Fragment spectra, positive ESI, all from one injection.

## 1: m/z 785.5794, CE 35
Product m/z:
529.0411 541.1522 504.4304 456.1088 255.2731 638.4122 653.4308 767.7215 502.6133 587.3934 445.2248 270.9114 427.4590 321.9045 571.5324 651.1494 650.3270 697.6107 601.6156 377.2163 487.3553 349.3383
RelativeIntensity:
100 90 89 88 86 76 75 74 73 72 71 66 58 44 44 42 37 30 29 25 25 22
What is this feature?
Tentative composition C43H82N2O8P+. Much of the strong signal is not assigned to this ion. tR 75.1 min.

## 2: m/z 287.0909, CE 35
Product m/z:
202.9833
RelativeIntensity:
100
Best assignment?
Tentative composition C16H15O5+. This scan alone may not settle the call. Much of the strong signal is not assigned to this ion. tR 75.8 min.

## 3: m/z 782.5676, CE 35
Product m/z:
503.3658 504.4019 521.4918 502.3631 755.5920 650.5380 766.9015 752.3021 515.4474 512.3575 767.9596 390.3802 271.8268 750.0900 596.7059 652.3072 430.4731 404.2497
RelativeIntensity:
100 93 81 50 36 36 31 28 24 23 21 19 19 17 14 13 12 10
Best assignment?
Tentatively the lipid PC 36:4 (C44H80NO8P, [M+H]+). tR 76.3 min.

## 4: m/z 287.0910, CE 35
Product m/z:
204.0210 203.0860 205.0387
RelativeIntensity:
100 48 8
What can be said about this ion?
Tentative composition C16H15O5+. This scan alone may not settle the call. tR 75.7 min.
Candidates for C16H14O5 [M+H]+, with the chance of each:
Oxypeucedanin, CC1(C)OC1COc1c2ccoc2cc2oc(=O)ccc12: 21%
Pabulenol, C=C(C)C(O)COc1c2ccoc2cc2oc(=O)ccc12: 3%
other: 76%

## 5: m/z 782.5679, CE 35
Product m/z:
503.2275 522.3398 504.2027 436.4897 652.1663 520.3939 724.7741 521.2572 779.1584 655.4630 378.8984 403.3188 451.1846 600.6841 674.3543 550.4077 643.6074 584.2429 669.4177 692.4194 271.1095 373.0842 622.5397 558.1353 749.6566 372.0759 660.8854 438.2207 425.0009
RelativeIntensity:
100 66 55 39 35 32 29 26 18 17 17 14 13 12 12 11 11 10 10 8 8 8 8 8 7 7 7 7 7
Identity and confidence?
Tentative composition C44H81NO8P+. Much of the strong signal is not assigned to this ion. tR 75.9 min.

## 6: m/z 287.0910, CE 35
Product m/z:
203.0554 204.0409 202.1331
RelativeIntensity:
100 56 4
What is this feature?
Tentative composition C16H15O5+. This scan alone may not settle the call. Much of the strong signal is not assigned to this ion. tR 75.9 min.

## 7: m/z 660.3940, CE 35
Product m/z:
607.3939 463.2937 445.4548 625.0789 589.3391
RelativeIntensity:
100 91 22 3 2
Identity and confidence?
Ranked ion formulas (unconfirmed): C33H58NO12+ (score 0.41, explains 78%). tR 75.8 min.

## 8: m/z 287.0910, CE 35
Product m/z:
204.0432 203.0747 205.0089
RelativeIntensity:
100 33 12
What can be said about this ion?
Tentative composition C16H15O5+. This scan alone may not settle the call. tR 75.7 min.

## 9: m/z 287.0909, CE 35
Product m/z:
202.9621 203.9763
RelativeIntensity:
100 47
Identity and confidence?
Tentative composition C16H15O5+. This scan alone may not settle the call. Much of the strong signal is not assigned to this ion. tR 75.8 min.

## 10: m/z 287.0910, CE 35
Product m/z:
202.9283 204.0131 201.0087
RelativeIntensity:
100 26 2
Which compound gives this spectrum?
Tentative composition C16H15O5+. This scan alone may not settle the call. Much of the strong signal is not assigned to this ion. tR 76.3 min.

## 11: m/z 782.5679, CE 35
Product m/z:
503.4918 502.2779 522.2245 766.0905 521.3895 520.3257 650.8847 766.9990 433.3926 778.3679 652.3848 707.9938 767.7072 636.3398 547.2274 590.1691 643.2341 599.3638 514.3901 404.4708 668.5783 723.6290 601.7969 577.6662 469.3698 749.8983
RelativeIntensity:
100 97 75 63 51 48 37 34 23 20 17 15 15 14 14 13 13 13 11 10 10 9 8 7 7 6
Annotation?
Tentative composition C44H81NO8P+. Much of the strong signal is not assigned to this ion. tR 75.1 min.

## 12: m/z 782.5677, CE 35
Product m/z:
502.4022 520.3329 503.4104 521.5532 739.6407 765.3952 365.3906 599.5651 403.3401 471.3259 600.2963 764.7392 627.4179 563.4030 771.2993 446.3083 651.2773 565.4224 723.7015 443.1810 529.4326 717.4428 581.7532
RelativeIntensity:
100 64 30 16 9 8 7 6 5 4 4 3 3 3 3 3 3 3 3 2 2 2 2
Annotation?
Assigned ions: 503.4104 C32H55O4+, 502.4022 C28H57NO4P+, 403.3401 C23H47O5+. Tentatively the lipid PC 36:4 (C44H80NO8P, [M+H]+). tR 75.3 min.

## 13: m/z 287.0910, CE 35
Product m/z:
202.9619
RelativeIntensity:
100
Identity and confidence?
Tentative composition C16H15O5+. This scan alone may not settle the call. Much of the strong signal is not assigned to this ion. tR 76.2 min.

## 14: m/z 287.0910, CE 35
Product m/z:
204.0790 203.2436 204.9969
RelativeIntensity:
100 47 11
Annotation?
Tentative composition C16H15O5+. This scan alone may not settle the call. tR 75.7 min.
Candidates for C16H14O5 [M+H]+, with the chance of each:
Oxypeucedanin, CC1(C)OC1COc1c2ccoc2cc2oc(=O)ccc12: 21%
Pabulenol, C=C(C)C(O)COc1c2ccoc2cc2oc(=O)ccc12: 3%
other: 76%

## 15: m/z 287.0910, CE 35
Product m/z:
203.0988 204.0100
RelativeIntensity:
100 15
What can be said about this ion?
Tentative composition C16H15O5+. This scan alone may not settle the call. Much of the strong signal is not assigned to this ion. tR 76.3 min.

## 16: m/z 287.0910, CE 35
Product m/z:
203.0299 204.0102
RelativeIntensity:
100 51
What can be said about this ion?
Tentative composition C16H15O5+. This scan alone may not settle the call. Much of the strong signal is not assigned to this ion. tR 75.9 min.

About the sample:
Listed for the study as a whole: Petroselinum crispum, blank sample
MS platform: LTQ-FT (Thermo Fisher Scientific)
Sample: cultivar: Paramount; organism: Petroselinum crispum; tissue: shoot
Data set: LC-MS analysis of parsley
